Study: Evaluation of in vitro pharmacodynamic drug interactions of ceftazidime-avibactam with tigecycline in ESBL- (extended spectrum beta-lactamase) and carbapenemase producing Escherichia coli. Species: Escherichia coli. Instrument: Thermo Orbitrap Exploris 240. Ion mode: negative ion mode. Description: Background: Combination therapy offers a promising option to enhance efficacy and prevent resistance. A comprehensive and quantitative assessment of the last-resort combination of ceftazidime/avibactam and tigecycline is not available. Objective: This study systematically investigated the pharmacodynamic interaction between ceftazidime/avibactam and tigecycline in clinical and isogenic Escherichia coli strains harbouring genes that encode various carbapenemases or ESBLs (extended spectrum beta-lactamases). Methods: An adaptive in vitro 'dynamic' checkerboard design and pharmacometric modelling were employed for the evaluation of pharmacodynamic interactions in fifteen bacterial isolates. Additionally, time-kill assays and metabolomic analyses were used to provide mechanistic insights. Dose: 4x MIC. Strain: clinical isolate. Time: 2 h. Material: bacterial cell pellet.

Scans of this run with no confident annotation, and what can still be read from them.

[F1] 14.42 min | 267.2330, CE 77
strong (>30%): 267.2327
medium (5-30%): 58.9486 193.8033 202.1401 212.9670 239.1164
Tentative composition C17H31O2-.

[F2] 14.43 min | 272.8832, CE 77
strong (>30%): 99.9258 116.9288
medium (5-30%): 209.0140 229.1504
Reads as inorganic or metal-containing ion. Estimated probability 0.65.

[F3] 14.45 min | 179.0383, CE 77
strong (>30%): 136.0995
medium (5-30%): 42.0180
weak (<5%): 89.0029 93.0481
Tentative composition C6H11O4S-. This ion alone may not settle the call. Much of the strong signal is not assigned to this ion. The spectrum may be mixed.

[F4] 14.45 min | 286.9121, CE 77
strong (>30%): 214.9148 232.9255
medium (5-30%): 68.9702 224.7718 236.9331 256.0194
Reads as inorganic or metal-containing ion. Estimated probability 0.80.

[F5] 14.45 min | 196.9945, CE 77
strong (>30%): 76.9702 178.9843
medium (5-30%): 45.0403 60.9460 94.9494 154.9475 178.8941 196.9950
Reads as inorganic or metal-containing ion. Estimated probability 0.80.

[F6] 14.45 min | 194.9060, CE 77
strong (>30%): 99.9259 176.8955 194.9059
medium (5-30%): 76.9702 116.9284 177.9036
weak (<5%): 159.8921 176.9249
Reads as inorganic or metal-containing ion. Estimated probability 0.80.

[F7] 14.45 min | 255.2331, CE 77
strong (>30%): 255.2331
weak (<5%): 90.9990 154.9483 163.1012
Tentative composition C16H31O2-. Possibly formed in the source.

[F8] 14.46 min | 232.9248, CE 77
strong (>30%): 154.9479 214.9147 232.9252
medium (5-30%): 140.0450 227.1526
Tentative composition C6H2ClN2O2S2-. Estimated probability 0.51.
Possible structures for C6H3ClN2O2S2 [M-H]- (probability): 2,1,3-benzothiadiazole-4-sulfonyl chloride, O=S(=O)(Cl)c1cccc2nsnc12, p=0.28; something else, p=0.72

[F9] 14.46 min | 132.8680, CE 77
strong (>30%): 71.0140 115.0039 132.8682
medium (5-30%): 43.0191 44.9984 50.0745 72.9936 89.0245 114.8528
No annotation. The spectrum may be mixed.

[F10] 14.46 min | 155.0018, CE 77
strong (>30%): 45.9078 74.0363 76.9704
Tentative composition C3H7O5S-.

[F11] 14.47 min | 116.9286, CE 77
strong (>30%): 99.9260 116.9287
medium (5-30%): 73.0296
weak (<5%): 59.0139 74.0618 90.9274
Unassigned.

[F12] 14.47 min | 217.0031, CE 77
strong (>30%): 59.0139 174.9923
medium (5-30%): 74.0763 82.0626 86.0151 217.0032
Losses from the precursor: C2H2O to 174.9923.

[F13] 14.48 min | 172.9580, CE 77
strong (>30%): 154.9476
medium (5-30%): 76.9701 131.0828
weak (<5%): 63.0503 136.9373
Ion formula C2H5O5S2-; adduct and structure open. A better scan would help confirm this. Estimated probability 0.92.
Peaks: 76.9701: CHO2S- (CH4O3S lost); 136.9373: C2HO3S2- (2 H2O lost); 154.9476: C2H3O4S2- (H2O lost)

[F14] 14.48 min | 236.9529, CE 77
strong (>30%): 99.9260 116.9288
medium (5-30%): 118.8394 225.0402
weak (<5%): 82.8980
Reads as inorganic or metal-containing ion. A better scan would help confirm this. Estimated probability 0.78.

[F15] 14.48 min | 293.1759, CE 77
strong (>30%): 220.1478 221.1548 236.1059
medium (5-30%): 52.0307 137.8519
Candidate ion formulas, none certain: C17H25O4- (score 0.87, explains 81%).

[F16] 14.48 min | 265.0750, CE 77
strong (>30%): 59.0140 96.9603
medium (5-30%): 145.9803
Tentative composition C10H17O6S-. Estimated probability 0.61.
Peaks: 59.0140: C2H3O2-; 96.9603: HO4S- (C10H16O2 lost)

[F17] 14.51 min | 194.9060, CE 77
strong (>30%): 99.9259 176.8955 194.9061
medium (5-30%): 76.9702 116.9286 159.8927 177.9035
Reads as inorganic or metal-containing ion. Estimated probability 0.80.

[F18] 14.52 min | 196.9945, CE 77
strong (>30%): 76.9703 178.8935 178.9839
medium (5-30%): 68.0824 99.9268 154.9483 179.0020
Reads as inorganic or metal-containing ion. Estimated probability 0.80.

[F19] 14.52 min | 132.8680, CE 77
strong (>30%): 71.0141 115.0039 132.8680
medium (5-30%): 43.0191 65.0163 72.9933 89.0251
Unknown. The spectrum may be mixed.
